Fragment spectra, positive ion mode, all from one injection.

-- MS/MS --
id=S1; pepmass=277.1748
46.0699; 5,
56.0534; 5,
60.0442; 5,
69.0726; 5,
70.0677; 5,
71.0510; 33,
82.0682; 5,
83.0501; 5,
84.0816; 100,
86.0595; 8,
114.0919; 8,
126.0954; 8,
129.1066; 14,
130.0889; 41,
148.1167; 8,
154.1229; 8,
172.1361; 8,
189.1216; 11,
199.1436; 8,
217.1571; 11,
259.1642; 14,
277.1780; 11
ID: Precursor loses C2H4O2 to 217.1571. Ranked ion formulas (unconfirmed): C12H25N2O5+ 0.89. The first would be C12H24N2O5 as [M+H]+. Assuming C12H25N2O5+: peaks explained: 217.1571 C10H21N2O3+, 172.1361 C9H18NO2+, 154.1229 C9H16NO+, 130.0889 C6H12NO2+, 114.0919 C6H12NO+, 86.0595 C4H8NO+, 84.0816 C5H10N+, 83.0501 C5H7O+, 71.0510 C4H7O+, 60.0442 C2H6NO+. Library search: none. RT = 6.3 min

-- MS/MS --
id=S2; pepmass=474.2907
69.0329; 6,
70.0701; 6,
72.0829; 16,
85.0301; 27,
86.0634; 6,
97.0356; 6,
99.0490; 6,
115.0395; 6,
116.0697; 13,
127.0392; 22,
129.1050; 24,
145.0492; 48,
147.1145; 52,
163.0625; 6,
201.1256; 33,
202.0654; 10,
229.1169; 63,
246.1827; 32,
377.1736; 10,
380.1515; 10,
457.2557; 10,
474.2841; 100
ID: Fragments with one fitting formula: 85.0301 C4H5O2+, 72.0829 C4H10N+. No formula scored well. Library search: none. RT = 6.3 min

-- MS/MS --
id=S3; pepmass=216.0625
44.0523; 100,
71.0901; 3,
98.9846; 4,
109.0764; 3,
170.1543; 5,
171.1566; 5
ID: Tentative composition C5H15NO6P+. This spectrum alone may not be enough to confirm it. Some main peaks are unassigned, so the spectrum may be mixed. RT = 6.2 min

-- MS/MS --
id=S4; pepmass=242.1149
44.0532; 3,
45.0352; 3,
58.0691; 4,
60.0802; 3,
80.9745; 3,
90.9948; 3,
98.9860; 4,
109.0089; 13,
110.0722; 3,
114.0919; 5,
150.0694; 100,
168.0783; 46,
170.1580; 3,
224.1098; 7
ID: Ranked ion formulas (unconfirmed): C8H21NO5P+ 0.21. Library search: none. RT = 6.2 min

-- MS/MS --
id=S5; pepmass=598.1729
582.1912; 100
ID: Composition C21H37KNO16+; not identified further. This ion alone may not settle the call. Some main peaks are unassigned, so the spectrum may be mixed. RT = 6.3 min

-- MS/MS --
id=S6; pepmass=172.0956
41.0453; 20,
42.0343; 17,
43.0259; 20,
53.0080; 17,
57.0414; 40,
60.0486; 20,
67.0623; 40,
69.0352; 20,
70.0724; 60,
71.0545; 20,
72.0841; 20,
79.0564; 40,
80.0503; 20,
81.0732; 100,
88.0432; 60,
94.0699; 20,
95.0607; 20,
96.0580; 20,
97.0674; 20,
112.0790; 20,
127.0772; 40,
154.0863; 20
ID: Tentative composition C8H14NO3+. Some main peaks are unassigned, so the spectrum may be mixed. RT = 6.3 min

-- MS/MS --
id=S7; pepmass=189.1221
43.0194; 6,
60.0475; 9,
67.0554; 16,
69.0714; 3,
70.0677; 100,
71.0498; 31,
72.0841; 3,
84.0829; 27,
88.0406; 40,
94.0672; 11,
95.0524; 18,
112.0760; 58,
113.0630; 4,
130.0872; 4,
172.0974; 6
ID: Composition C8H17N2O3+; not identified further. RT = 6.3 min.
Assigned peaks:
43.0194: C2H3O+
67.0554: C5H7+
71.0498: C4H7O+
84.0829: C5H10N+
88.0406: C3H6NO2+
94.0672: C6H8N+
112.0760: C6H10NO+
130.0872: C6H12NO2+
172.0974: C8H14NO3+

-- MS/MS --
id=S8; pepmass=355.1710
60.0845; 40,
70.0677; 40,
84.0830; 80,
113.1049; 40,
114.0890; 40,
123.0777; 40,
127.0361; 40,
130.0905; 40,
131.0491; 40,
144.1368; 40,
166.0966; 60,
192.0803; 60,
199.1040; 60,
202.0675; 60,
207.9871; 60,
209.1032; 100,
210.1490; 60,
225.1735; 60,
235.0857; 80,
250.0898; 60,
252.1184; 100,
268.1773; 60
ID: Fragments with one fitting formula: 84.0830 C5H10N+. No formula scored well. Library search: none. RT = 6.3 min

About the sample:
Organism or sample type: Haliotis discus hannai
Instrument: ABI Sciex 5600 TripleTOF
Acclimation: 30 °C for 62 days
Material: hepatopancreas
Treatment: 31 °C acute heat for 3 hours
Method: positive ion mode, HILIC
Sample: heat exposure: group H exposure to 31°C for 3hours; chromatography: HILIC; Acquity UPLC BEH Amide (100 x 2.1mm, 1.7µm)
Data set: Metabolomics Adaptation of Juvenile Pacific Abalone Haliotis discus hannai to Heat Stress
